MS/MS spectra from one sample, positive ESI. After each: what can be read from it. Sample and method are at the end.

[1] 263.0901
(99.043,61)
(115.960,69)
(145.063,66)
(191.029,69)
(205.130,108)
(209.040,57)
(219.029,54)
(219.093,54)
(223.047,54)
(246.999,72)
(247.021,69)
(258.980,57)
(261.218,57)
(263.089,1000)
Ion formula probably C12H16NaO5+. This ion alone may not settle the call. Elutes at 271 s.

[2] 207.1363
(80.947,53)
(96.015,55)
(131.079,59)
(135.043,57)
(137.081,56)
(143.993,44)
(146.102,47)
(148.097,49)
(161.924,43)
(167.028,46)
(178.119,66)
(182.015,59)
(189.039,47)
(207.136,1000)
Ion formula probably C11H20NaO2+. This ion alone may not settle the call. Elutes at 248 s.

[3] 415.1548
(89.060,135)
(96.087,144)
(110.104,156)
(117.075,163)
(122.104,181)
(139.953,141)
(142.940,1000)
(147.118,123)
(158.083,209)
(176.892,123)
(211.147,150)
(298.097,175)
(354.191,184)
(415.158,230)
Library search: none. No confident formula. Small ions: 147.118 C11H15+, 89.060 C4H9O2+. Elutes at 281 s.

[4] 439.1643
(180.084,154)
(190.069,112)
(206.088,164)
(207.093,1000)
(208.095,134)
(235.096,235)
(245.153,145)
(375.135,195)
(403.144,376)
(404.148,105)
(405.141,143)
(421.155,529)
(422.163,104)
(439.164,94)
C22H24ClN6O2+; most likely C22H23ClN6O2 as [M+H]+. No structure assigned. Elutes at 249 s.
Fragment ions: 439.164 C22H24ClN6O2+ (precursor); 422.163 C22H23ClN6O+•; 421.155 C22H22ClN6O+; 403.144 C22H20ClN6+; 375.135 C17H20ClN6O2+; 207.093 C14H11N2+; 206.088 C13H15Cl+•
Candidates for C22H23ClN6O2 [M+H]+, with the chance of each: 0.19 CC(O)CCc1nc(Cl)c(CO)n1Cc1ccc(-c2ccccc2-c2nn[nH]n2)cc1; 0.15 CCCC(O)c1nc(Cl)c(CO)n1Cc1ccc(-c2ccccc2-c2nn[nH]n2)cc1; 0.66 none of these

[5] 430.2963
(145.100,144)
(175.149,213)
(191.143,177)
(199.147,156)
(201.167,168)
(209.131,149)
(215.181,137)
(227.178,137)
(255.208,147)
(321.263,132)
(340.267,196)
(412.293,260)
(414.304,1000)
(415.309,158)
Ion formula probably C26H40NO4+. May be an in-source fragment. Elutes at 289 s.

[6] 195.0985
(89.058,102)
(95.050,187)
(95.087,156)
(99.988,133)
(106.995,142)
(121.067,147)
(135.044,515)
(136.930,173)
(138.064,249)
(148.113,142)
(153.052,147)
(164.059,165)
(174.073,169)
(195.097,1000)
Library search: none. No confident formula. Mass differences fit C3H6 to 153.052. Elutes at 270 s.

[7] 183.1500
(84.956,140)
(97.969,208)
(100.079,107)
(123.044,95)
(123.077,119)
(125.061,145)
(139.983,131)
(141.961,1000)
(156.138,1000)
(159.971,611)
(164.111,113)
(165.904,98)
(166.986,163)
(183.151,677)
Ion formula probably C10H19N2O+. Some main peaks are unassigned, so the spectrum may be mixed. Elutes at 270 s.

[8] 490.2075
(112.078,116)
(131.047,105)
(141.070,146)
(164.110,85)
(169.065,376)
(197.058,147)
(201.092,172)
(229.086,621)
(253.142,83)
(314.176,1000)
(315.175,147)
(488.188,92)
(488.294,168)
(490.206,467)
Ion formula probably C25H32NO9+. A better scan would help confirm this. Elutes at 253 s.
Fragment ions: 490.206 C25H32NO9+ (precursor); 315.175 C23H23O+; 314.176 C19H24NO3+; 229.086 C14H13O3+; 201.092 C13H13O2+; 169.065 C12H9O+; 141.070 C11H9+

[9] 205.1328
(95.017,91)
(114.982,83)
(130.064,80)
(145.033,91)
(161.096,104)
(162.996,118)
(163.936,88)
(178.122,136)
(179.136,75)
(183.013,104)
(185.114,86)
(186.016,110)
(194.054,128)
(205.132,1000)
Ion formula probably C10H18N2NaO+. This ion alone may not settle the call. Elutes at 269 s.

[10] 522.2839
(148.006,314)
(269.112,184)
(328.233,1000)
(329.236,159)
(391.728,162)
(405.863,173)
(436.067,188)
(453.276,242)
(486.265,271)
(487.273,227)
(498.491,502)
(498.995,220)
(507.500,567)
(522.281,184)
Ion formula probably C26H45NNaO6S+. A better scan would help confirm this. Some main peaks are unassigned, so the spectrum may be mixed. Elutes at 259 s.

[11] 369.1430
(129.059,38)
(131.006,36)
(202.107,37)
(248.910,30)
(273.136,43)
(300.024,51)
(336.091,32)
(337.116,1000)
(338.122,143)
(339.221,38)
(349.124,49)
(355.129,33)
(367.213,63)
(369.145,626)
C18H22N2NaO5+; most likely C18H22N2O5 as [M+Na]+. No structure assigned. This ion alone may not settle the call. Elutes at 255 s.
Fragment ions: 369.145 C18H22N2NaO5+ (precursor); 337.116 C17H18N2NaO4+; 273.136 C17H18N2Na+

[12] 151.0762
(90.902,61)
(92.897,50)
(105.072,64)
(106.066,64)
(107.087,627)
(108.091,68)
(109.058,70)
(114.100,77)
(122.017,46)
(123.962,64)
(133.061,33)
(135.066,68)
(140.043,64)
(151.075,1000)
Composition C9H11O2+; not identified further. A better scan would help confirm this. Elutes at 247 s.

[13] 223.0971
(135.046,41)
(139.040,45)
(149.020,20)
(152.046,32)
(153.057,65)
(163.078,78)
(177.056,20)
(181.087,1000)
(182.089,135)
Composition C12H15O4+; not identified further. A better scan would help confirm this. Elutes at 271 s.
Fragment ions: 181.087 C10H13O3+; 139.040 C7H7O3+
Candidates for C12H16O5 [M+H-H2O]+, with the chance of each: 0.30 CMPF, CCCc1oc(CCC(=O)O)c(C(=O)O)c1C; 0.70 none of these

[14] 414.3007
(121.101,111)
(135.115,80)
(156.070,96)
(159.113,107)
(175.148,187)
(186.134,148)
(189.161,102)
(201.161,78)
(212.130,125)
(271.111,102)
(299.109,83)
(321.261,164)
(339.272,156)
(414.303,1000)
Composition C26H40NO3+; not identified further. A better scan would help confirm this. Elutes at 286 s.

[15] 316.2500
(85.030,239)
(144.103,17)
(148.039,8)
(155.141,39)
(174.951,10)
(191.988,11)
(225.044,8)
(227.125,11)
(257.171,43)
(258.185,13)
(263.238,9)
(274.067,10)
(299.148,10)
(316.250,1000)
Composition C17H34NO4+; not identified further. A better scan would help confirm this. Elutes at 295 s.
Fragment ions: 316.250 C17H34NO4+ (precursor); 144.103 C7H14NO2+; 85.030 C4H5O2+

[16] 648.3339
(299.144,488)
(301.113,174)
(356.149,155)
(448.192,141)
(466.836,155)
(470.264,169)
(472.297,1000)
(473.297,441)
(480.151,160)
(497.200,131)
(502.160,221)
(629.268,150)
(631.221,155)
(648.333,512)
Ion formula probably C32H51NNaO11+. A better scan would help confirm this. Elutes at 296 s.
Fragment ions: 648.333 C32H51NNaO11+ (precursor); 497.200 C22H34NaO11+; 480.151 C20H27NNaO11+; 470.264 C20H40NO11+; 301.113 C10H21O10+

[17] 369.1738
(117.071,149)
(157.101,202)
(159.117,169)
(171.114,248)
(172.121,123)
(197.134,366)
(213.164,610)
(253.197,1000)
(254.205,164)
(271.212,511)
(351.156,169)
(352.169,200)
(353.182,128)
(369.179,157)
Composition C19H29O5S+; not identified further. Elutes at 263 s.

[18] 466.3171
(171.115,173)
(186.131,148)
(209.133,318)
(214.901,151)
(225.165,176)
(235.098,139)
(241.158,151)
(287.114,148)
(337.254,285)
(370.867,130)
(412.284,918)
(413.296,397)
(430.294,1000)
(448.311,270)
C26H44NO6+; most likely C26H43NO6 as [M+H]+. No structure assigned. Class: Steroids and steroid derivatives. Elutes at 254 s.
Fragment ions: 448.311 C26H42NO5+; 413.296 C26H39NO3+•; 337.254 C24H33O+; 241.158 C17H21O+; 235.098 C13H15O4+; 225.165 C17H21+; 209.133 C16H17+

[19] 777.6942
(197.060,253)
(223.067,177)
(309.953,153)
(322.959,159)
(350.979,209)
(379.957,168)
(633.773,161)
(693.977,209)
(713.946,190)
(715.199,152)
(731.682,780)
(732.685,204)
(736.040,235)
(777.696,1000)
Ion formula probably C49H93O6+. A better scan would help confirm this. Some main peaks are unassigned, so the spectrum may be mixed. Elutes at 281 s.

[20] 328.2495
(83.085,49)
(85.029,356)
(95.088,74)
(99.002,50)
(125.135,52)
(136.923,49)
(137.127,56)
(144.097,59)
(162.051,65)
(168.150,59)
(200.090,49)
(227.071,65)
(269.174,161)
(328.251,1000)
Composition C18H34NO4+; not identified further. Elutes at 292 s.

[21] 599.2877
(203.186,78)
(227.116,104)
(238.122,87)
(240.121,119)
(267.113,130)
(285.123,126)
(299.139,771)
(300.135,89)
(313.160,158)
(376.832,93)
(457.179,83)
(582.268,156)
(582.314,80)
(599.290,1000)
Ion formula probably C34H39N4O6+. Elutes at 274 s.
Fragment ions: 599.290 C34H39N4O6+ (precursor); 313.160 C23H21O+; 300.135 C16H18N3O3+; 299.139 C17H19N2O3+; 285.123 C16H17N2O3+; 267.113 C16H15N2O2+; 240.121 C7H18N3O6+; 227.116 C9H15N4O3+; 203.186 C9H23N4O+
Candidates for C34H38N4O6 [M+H]+, with the chance of each: 0.21 CN1CCC23c4c5ccc(O)c4OC2C(=NN=C2CCC4(O)C6Cc7ccc(O)c8c7C4(CCN6C)C2O8)CCC3(O)C1C5; 0.05 C=CC1=C(C)C(=O)NC1=Cc1[nH]c(Cc2[nH]c(C=C3NC(=O)C(C)=C3C=C)c(C)c2CCC(=O)OC)c(CCC(=O)O)c1C; 0.04 C=CC1=C(C)C(=O)NC1=Cc1[nH]c(C(C)c2[nH]c(C=C3NC(=O)C(C)=C3C=C)c(C)c2CCC(=O)O)c(CCC(=O)O)c1C; 0.04 C=CC1=C(C)C(=Cc2[nH]c(Cc3[nH]c(C=C4NC(=O)C(C=C)=C4C)c(C)c3CCC(=O)OC)c(CCC(=O)O)c2C)NC1=O; 0.66 none of these

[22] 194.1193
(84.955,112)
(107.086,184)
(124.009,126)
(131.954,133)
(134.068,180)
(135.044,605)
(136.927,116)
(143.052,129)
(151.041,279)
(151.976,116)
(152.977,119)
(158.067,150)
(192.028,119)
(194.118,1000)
Ion formula probably C11H16NO2+. A better scan would help confirm this. Elutes at 283 s.

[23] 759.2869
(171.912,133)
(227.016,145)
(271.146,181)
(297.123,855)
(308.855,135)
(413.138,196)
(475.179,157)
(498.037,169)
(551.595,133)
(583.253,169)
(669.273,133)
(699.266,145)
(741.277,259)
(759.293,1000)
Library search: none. No confident formula. Mass differences fit H2O to 741.277, C2H4O2 to 699.266, C6H8O6 to 583.253. Elutes at 282 s.

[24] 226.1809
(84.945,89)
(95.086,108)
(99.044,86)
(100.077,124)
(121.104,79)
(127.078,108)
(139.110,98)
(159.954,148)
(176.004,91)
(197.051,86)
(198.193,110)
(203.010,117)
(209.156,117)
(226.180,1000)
Ion formula probably C13H24NO2+. Elutes at 267 s.

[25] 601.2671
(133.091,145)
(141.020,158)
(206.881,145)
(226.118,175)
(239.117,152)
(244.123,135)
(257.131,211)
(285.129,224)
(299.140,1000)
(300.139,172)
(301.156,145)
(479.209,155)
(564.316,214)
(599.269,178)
Ion formula probably C33H37N4O7+. A better scan would help confirm this. Elutes at 277 s.
Fragment ions: 301.156 C17H21N2O3+; 300.139 C21H18NO+; 299.140 C17H19N2O3+; 285.129 C21H17O+; 257.131 C15H17N2O2+; 244.123 C14H16N2O2+•; 239.117 C12H17NO4+•; 226.118 C10H16N3O3+

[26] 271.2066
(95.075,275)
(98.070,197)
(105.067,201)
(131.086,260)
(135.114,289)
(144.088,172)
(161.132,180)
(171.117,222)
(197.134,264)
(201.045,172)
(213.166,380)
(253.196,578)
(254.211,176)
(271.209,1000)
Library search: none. No confident formula. Mass differences fit H2O to 253.196. Small ions: 171.117 C13H15+, 131.086 C10H11+. Elutes at 263 s.

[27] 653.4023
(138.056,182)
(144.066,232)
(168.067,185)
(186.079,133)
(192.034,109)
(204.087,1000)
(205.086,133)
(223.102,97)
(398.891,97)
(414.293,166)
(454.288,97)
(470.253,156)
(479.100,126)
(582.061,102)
Ion formula probably C34H57N2O10+. Elutes at 247 s.
Fragment ions: 470.253 C24H38O9+•; 205.086 C12H13O3+; 204.087 C8H14NO5+; 186.079 C11H10N2O+•; 144.066 C6H10NO3+; 138.056 C7H8NO2+
Candidates for C34H56N2O10 [M+H]+, with the chance of each: 0.15 CC(=O)NC1C(OC2CCC3(C)C(C2)CC(O)C2C3CCC3(C)C(C(C)CCC(=O)NCC(=O)O)CCC23)OC(CO)C(O)C1O; 0.09 CC(=O)NC1C(OC2CCC3(C)C(CCC4C3CC(O)C3(C)C(C(C)CCC(=O)NCC(=O)O)CCC43)C2)OC(CO)C(O)C1O; 0.08 CC(=O)NC1C(OC2CC3CC(O)CCC3(C)C3CCC4(C)C(C(C)CCC(=O)NCC(=O)O)CCC4C23)OC(CO)C(O)C1O; 0.68 none of these

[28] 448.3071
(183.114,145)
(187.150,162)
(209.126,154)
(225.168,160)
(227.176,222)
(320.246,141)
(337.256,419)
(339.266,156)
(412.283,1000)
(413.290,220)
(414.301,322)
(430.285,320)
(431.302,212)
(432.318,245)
Composition C26H42NO5+; not identified further. Elutes at 288 s.

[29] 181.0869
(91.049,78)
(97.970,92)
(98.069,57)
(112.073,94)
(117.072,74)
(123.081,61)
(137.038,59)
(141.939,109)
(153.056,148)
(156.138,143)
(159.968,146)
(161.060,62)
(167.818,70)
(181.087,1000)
Ion formula probably C10H13O3+. Elutes at 274 s.

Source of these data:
Organism or sample type: Homo sapiens
Instrument: maXis 4G
Preparation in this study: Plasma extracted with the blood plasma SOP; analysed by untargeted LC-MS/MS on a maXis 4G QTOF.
Clinical group: liver cirrhosis
Material: blood plasma
Study: Nobel twin study blood plasma
Repository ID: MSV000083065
